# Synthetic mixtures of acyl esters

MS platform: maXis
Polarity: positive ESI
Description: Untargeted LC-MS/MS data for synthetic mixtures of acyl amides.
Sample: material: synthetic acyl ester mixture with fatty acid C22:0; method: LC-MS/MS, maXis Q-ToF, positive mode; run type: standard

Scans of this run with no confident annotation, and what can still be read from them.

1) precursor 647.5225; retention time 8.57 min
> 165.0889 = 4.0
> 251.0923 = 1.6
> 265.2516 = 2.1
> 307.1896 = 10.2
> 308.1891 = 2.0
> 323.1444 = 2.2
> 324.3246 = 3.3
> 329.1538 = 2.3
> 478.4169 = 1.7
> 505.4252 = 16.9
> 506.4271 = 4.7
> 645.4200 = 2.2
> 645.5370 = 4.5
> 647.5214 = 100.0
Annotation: Ion formula probably C38H72NaO6+.
Annotated peaks: 647.5214 = C38H72NaO6+ (precursor) | 505.4252 = C32H57O4+ | 323.1444 = C15H24NaO6+ | 307.1896 = C18H27O4+ | 265.2516 = C18H33O+ | 165.0889 = C8H14NaO2+

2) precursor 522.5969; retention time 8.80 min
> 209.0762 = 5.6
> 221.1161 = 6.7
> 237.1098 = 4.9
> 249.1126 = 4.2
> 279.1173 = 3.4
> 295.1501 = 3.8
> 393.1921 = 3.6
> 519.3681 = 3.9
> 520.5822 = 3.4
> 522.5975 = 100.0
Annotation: Ion formula probably C36H76N+.

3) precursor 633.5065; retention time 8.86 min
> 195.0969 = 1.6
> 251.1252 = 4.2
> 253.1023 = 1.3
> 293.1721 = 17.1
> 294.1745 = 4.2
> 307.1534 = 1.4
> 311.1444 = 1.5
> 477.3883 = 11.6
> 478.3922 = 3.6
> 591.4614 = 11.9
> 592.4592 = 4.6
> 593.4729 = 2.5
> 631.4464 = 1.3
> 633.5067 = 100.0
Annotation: Ion formula probably C37H70NaO6+. A better scan would help confirm this. Estimated probability 0.84.
Annotated peaks: 633.5067 = C37H70NaO6+ (precursor) | 593.4729 = C34H66NaO6+ | 477.3883 = C28H54NaO4+ | 293.1721 = C15H26NaO4+ | 251.1252 = C12H20NaO4+

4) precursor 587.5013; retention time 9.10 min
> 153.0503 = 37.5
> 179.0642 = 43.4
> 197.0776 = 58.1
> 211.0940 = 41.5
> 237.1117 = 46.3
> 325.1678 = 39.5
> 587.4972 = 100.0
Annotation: Ion formula probably C36H68NaO4+. A better scan would help confirm this.

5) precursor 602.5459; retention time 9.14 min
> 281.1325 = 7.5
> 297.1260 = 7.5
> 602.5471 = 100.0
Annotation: Ion formula probably C37H73NNaO3+. Another ion of the same compound would help confirm this.

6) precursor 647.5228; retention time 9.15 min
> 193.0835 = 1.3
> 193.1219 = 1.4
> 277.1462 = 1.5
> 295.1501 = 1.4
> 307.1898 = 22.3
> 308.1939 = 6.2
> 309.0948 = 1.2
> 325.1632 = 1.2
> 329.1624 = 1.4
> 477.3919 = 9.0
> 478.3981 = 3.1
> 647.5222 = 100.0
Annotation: Ion formula probably C38H72NaO6+.
Annotated peaks: 647.5222 = C38H72NaO6+ (precursor) | 307.1898 = C18H27O4+ | 295.1501 = C14H24NaO5+ | 193.1219 = C12H17O2+ | 193.0835 = C9H14NaO3+

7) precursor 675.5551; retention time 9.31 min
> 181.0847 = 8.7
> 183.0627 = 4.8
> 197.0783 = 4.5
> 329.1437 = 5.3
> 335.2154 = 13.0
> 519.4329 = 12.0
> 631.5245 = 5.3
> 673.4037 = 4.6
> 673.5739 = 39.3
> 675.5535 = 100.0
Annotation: Ion formula probably C40H76NaO6+. A better scan would help confirm this.

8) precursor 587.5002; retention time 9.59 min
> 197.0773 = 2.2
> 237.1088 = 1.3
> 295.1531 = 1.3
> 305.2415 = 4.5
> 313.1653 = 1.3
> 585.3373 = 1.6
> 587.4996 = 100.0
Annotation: Composition C36H68NaO4+; not identified further. A better scan would help confirm this.

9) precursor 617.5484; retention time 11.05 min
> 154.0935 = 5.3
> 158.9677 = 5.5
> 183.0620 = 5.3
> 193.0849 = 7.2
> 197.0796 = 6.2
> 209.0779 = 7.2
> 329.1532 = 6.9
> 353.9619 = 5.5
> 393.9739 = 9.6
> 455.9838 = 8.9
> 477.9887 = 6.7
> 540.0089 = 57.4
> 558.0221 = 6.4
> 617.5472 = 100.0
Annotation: Ion formula probably C38H74NaO4+. A better scan would help confirm this.

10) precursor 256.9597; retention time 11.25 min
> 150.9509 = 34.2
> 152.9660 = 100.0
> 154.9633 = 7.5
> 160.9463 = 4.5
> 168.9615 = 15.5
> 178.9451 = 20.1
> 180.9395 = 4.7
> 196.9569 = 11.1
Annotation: Likely inorganic or metal-containing ion. Estimated probability 0.80.

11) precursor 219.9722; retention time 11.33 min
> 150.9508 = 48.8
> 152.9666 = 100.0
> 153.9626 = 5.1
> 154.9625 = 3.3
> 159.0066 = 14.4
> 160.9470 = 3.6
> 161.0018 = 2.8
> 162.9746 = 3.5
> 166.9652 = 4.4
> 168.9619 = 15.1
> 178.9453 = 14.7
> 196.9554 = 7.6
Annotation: Likely inorganic or metal-containing ion. Estimated probability 0.80.

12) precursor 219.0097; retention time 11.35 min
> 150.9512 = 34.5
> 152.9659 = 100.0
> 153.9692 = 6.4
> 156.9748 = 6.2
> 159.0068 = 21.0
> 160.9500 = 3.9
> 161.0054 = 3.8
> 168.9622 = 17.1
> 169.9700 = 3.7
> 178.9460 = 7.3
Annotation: Likely inorganic or metal-containing ion. Estimated probability 0.80.

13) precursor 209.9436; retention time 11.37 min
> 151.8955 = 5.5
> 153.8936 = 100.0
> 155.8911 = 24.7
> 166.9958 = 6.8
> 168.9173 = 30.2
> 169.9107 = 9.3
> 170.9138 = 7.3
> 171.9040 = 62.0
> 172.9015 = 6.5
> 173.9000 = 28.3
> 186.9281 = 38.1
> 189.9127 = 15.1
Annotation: Likely inorganic or metal-containing ion. Estimated probability 0.80.

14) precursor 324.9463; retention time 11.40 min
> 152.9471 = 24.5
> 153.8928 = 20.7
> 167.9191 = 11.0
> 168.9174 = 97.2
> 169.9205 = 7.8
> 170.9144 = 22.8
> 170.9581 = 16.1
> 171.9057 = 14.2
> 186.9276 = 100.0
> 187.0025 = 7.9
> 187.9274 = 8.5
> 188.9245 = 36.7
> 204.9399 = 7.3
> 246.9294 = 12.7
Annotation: Likely inorganic or metal-containing ion. Estimated probability 0.80.

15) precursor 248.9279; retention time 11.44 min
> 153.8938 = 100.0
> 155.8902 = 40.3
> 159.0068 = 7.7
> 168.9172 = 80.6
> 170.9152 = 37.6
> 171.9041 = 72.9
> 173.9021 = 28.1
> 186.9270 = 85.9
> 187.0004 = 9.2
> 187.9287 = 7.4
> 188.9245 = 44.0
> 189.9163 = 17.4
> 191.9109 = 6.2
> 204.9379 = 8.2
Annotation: Likely inorganic or metal-containing ion. Estimated probability 0.80.

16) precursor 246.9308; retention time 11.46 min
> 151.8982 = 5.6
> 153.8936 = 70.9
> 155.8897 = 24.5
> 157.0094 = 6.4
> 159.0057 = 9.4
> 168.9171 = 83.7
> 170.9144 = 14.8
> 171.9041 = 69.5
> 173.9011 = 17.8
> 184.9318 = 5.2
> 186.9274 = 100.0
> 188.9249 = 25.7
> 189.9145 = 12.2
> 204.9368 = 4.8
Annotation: Likely inorganic or metal-containing ion. Estimated probability 0.80.

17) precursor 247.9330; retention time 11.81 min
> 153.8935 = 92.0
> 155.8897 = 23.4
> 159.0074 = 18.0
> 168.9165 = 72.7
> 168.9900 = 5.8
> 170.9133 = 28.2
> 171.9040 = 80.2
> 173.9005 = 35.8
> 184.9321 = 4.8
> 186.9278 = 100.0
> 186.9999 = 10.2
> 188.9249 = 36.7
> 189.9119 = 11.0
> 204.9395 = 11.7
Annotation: Likely inorganic or metal-containing ion. Estimated probability 0.80.
